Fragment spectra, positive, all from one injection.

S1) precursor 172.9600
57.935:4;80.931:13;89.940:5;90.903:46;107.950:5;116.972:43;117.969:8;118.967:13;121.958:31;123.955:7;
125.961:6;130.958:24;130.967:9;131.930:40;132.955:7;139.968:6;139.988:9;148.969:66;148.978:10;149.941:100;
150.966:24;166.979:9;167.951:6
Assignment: Likely inorganic or metal-containing ion. RT 11.9 min.

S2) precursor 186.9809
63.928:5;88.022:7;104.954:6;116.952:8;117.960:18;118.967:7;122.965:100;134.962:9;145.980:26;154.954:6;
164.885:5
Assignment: Likely inorganic or metal-containing ion. RT 11.9 min.

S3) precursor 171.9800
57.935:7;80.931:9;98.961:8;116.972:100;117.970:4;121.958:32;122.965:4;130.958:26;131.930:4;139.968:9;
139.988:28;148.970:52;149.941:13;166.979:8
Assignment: Likely inorganic or metal-containing ion. RT 11.9 min.

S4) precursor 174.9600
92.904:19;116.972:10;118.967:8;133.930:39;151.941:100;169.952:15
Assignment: Likely inorganic or metal-containing ion. RT 11.9 min.

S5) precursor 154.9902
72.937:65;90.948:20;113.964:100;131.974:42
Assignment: Likely inorganic or metal-containing ion. RT 11.8 min.

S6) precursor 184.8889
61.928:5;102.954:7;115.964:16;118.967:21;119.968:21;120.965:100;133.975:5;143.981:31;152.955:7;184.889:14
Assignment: Likely inorganic or metal-containing ion. RT 11.8 min.

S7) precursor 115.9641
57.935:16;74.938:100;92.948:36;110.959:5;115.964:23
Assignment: Likely inorganic or metal-containing ion. RT 11.9 min.

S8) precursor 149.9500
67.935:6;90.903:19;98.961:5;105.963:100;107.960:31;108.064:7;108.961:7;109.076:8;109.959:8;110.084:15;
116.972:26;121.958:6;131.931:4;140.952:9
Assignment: Likely inorganic or metal-containing ion. RT 11.9 min.

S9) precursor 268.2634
57.070:11 = C4H9+;60.045:11 = C2H6NO+;66.078:7;69.070:28 = C5H9+ (loss of C12H25NO);83.086:33 = C6H11+ (loss of C11H23NO);164.047:8;211.931:8;215.025:7;226.254:31 = C15H32N+ (loss of C2H2O);268.263:100 = C17H34NO+ (precursor)
Assignment: C17H34NO+; most likely C17H33NO as [M+H]+. No structure assigned. RT 11.9 min.
Chance of each structure for C17H33NO [M+H]+: N-(5-cyclodecylpentyl)acetamide, CC(=O)NCCCCCC1CCCCCCCCC1, p=16% | not listed, p=84%

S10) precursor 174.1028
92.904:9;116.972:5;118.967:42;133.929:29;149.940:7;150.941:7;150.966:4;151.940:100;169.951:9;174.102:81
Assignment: Best ion formula, uncertain: C10H12N3+. A better scan would help confirm this. Some main peaks are unassigned, so the spectrum may be mixed. RT 11.8 min.

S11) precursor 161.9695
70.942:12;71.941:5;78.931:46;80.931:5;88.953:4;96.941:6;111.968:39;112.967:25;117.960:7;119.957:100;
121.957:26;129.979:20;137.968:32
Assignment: Likely inorganic or metal-containing ion. RT 11.9 min.

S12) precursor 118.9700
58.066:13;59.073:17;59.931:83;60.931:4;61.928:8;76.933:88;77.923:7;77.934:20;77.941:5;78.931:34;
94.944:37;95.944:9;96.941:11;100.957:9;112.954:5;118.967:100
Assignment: Likely inorganic or metal-containing ion. RT 11.9 min.

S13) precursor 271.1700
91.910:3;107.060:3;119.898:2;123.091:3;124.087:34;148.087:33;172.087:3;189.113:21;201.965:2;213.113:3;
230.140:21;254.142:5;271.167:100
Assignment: Small ions: 124.087 C6H10N3+, 123.091 C7H11N2+, 107.060 C6H7N2+. Candidate ion formulas, none certain: C11H23N6S+, score 0.09. RT 11.8 min.

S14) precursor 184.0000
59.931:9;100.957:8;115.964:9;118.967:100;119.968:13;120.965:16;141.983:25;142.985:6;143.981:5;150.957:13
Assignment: Likely inorganic or metal-containing ion. RT 11.9 min.

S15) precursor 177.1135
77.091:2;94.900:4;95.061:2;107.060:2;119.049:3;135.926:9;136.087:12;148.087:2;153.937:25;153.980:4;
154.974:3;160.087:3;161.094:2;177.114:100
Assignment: The ion is C9H13N4+. A better scan would help confirm this. RT 11.8 min.

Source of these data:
Species: Mus musculus
Mass spectrometer: Q Exactive
Study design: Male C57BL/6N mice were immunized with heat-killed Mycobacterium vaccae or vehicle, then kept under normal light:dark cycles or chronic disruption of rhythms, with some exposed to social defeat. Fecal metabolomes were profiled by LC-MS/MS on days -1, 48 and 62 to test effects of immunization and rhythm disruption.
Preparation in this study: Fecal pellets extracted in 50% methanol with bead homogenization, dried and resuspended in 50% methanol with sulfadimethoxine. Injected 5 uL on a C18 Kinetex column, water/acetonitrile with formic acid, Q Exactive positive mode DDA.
This injection: social defeat: SHC; setting: normal light:dark cycle; time: day 48; latitude and longitude as deposited: 40.10 N, 107.25 W; material: feces; strain: C57BL/6N; treatment: heat-killed Mycobacterium vaccae immunization (vs vehicle); method: C18 reverse phase, positive mode, Q Exactive
Study: ONR Primary - Stool
